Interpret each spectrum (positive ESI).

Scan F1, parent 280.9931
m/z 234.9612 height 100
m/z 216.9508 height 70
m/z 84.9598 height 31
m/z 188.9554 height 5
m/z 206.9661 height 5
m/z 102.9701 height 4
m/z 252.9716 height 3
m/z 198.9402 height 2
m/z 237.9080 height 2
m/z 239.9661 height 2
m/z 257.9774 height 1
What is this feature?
Likely inorganic or metal-containing ion. (p = 0.80). Retention time: 0.8 min.

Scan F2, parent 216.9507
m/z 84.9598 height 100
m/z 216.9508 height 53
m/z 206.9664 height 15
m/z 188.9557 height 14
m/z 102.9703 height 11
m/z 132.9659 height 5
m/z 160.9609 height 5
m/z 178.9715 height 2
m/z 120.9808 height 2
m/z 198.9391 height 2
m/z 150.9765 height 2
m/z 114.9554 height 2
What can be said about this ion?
Likely inorganic or metal-containing ion. (p = 0.80). Retention time: 0.8 min.

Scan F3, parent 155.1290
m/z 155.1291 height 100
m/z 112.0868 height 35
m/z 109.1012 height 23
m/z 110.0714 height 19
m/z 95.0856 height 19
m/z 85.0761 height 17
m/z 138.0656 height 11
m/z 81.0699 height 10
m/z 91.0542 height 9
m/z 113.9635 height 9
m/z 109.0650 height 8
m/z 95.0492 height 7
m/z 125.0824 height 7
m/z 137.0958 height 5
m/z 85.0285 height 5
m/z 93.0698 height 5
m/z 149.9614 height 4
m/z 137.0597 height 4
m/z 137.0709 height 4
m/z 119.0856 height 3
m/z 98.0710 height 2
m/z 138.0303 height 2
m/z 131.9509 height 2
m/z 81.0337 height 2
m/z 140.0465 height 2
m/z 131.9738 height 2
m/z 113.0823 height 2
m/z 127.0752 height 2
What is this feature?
Ion C7H15N4+, likely [M+H]+ of C7H14N4; structure open. Retention time: 1.0 min.

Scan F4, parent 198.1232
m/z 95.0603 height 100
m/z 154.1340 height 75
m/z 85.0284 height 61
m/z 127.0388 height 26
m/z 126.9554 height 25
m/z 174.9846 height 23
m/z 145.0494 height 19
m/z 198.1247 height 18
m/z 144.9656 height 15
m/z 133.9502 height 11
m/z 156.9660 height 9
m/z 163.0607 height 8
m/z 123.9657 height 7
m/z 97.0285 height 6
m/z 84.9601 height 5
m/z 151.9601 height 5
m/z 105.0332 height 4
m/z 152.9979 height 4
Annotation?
Losses from the precursor: CO2 to 154.1340. Low-mass fragments fit 95.0603 C5H7N2+, 85.0284 C4H5O2+. Tentative formulas, best first: C9H16N3O2+ (43% of fragment height). Retention time: 0.9 min.

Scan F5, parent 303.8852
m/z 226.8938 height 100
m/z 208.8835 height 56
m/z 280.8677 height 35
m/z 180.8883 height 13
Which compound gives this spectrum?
Likely inorganic or metal-containing ion. (p = 0.80). Retention time: 0.3 min.

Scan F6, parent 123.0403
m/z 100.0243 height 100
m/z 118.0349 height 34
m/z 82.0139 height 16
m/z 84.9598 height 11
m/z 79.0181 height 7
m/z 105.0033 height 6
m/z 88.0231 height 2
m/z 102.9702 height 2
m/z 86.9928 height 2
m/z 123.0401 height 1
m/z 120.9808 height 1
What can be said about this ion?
Reads as magnesium adduct ion (MgC4H7N2O+). (p = 0.89). Retention time: 0.8 min.

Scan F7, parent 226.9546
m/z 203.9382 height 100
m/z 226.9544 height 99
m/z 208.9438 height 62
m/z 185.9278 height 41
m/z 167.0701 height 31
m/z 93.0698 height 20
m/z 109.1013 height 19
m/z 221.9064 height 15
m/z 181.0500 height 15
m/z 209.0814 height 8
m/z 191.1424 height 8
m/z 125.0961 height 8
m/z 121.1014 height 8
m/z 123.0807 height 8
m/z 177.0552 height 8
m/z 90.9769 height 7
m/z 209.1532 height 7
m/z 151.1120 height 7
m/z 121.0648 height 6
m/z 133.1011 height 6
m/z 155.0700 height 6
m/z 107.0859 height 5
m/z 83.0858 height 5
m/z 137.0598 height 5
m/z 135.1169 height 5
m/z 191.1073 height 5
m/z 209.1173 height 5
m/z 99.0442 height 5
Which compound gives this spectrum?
Losses from the precursor: H2O to 208.9438. Retention time: 0.2 min.

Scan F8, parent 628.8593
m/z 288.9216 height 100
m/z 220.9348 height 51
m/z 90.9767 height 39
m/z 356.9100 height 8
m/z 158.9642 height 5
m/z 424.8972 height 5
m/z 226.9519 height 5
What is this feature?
Likely inorganic or metal-containing ion. (p = 0.80). Retention time: 0.9 min.
